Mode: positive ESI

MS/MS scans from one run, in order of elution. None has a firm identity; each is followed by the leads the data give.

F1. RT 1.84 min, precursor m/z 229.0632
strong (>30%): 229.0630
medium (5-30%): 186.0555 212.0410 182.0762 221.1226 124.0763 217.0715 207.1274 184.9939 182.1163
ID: By mass alone: 124.0763 C7H10NO+. Formula: undetermined. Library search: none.

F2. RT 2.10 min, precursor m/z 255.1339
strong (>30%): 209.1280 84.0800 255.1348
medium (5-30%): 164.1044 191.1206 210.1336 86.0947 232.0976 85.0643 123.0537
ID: Likely formula C12H18N2O4 ([M+H]+, ion C12H19N2O4+). Class: Carboxylic acids and derivatives.
Peak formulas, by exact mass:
255.1348: C12H19N2O4+ (precursor)
209.1280: C11H17N2O2+ loss of CH2O2
85.0643: C5H9O+
84.0800: C5H10N+

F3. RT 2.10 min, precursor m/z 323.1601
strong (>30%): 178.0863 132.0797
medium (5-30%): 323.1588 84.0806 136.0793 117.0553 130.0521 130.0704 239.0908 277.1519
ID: Likely formula C16H22N2O5 ([M+H]+, ion C16H23N2O5+).
Peak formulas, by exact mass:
323.1588: C16H23N2O5+ (precursor)
239.0908: C12H15O5+ loss of C4H8N2
178.0863: C10H12NO2+
130.0521: C8H6N2+•
117.0553: C5H9O3+
84.0806: C5H10N+
